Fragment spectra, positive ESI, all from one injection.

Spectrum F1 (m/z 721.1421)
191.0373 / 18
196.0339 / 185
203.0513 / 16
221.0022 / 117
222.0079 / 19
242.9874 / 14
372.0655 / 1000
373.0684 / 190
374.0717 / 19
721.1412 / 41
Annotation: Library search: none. Candidate ion formulas, none certain: C22H34N4O21P+, score 0.16. RT 26 s.

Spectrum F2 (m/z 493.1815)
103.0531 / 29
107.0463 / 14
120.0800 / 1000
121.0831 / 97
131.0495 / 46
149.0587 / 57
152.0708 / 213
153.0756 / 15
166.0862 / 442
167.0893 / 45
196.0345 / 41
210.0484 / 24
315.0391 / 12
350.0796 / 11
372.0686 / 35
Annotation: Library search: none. No formula scored well. Fragments with one fitting formula: 152.0708 C8H10NO2+, 120.0800 C8H10N+. Possible markers: 120.0800 (phenylalanine immonium). RT 29 s.

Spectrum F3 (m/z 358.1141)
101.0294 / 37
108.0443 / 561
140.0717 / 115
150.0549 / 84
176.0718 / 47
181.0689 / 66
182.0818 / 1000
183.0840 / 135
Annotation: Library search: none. No formula scored well. Mass differences fit C6H8O6 to 182.0818. Fragments with one fitting formula: 108.0443 C6H6NO+. RT 40 s.

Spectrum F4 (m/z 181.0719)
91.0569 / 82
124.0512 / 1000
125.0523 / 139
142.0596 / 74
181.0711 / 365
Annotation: Ion C7H9N4O2+, likely [M+H]+ of C7H8N4O2; structure open. RT 54 s.

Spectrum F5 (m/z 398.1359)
107.0484 / 330 "C7H7O+"
114.0373 / 415 "C5H8NS+"
127.0496 / 148 "C5H7N2O2+"
134.0579 / 230
160.0433 / 1000
161.0470 / 104
161.0698 / 159 "C9H9N2O+"
162.0525 / 309
187.0511 / 576
189.0642 / 416 "C10H9N2O2+"
190.0487 / 212 "C10H8NO3+"
194.0835 / 216 "C7H16NO3S+"
200.0370 / 117 "C8H10NO3S+"
209.0362 / 179 "C9H9N2O2S+"
215.0518 / 172 "C13H11OS+"
217.0600 / 427 "C11H9N2O3+"
221.0916 / 312 "C11H13N2O3+"
235.0706 / 169 "C11H11N2O4+"
236.0725 / 118 "C12H14NO2S+"
243.0425 / 183 "C9H11N2O4S+"
247.0734 / 321 "C9H15N2O4S+"
248.0762 / 161
249.0856 / 398 "C12H13N2O4+"
255.0421 / 342 "C10H11N2O4S+"
301.1175 / 363 "C16H17N2O4+ loss of CH7NO2S"
331.0736 / 141 "C16H15N2O4S+ loss of CH9NO2"
336.0886 / 142 "C16H18NO5S+ loss of CH6N2O"
349.0861 / 715 "C16H17N2O5S+ loss of CH7NO"
Annotation: Tentative composition C17H24N3O6S+. Confidence 0.70. RT 144 s.
Chance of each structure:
- 0.30 COC(=O)C(NC(=O)C(N)c1ccc(O)cc1)C1NC(C(=O)O)C(C)(C)S1 as [M+H]+
- 0.07 COC1(NC(=O)Cc2ccccc2O)C(=O)N2C(C(=O)O)C(C)(C)SC21 as [M+NH4]+
- 0.03 COC1(NC(=O)Cc2cccc(O)c2)C(=O)N2C(C(=O)O)C(C)(C)SC21 as [M+NH4]+
- 0.03 COC1(NC(=O)COc2ccccc2)C(=O)N2C(C(=O)O)C(C)(C)SC21 as [M+NH4]+
- 0.57 not listed

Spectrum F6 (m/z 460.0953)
85.0108 / 186 "C4H5S+"
113.0295 / 190
121.0388 / 229 "C6H5N2O+"
123.0566 / 233
125.0029 / 1000 "C4H3N3S+•"
126.0102 / 571
138.0557 / 220
140.9961 / 265
144.0190 / 349
149.0329 / 800
151.0483 / 196
152.0166 / 223 "C7H6NOS+"
156.0229 / 929 "C5H6N3OS+"
165.0658 / 175 "C8H9N2O2+"
167.0311 / 963 "C4H11N2OS2+"
167.0792 / 228
168.0319 / 270
181.0599 / 479 "C8H9N2O3+"
182.0239 / 281
184.0406 / 486 "C6H8N4OS+•"
193.0599 / 195 "C9H9N2O3+"
195.0259 / 284
199.0536 / 938
201.0417 / 308 "C5H13O6S+"
227.0499 / 687
240.0271 / 195
285.0073 / 190
306.0605 / 174
Annotation: Tentative composition C16H22N5O7S2+. This ion alone may not settle the call. Confidence 0.89. RT 182 s.

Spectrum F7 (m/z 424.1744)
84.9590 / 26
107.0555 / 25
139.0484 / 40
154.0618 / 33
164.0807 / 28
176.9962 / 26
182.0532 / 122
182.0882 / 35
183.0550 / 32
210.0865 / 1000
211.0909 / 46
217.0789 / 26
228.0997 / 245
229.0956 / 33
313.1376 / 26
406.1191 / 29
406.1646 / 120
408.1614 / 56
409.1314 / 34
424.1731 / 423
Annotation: Tentative composition C24H26NO6+. This ion alone may not settle the call. Some main peaks are unassigned, so the spectrum may be mixed. RT 182 s.

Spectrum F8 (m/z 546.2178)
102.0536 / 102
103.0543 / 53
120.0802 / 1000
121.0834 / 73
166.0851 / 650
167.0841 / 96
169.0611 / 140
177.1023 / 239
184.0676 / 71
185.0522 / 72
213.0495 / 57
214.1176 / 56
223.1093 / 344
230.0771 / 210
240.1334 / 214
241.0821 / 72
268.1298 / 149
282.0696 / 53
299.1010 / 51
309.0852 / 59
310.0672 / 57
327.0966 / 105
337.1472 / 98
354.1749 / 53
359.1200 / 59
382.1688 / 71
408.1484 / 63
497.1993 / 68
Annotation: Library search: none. No formula scored well. Fragments with one fitting formula: 120.0802 C8H10N+, 103.0543 C8H7+, 102.0536 C4H8NO2+. Possible markers: 120.0802 (phenylalanine immonium). RT 186 s.

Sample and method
Source: Homo sapiens
Instrument: maXis
Sample metadata: material: plasma
Data set: S aureus infection biomarkers
Accession: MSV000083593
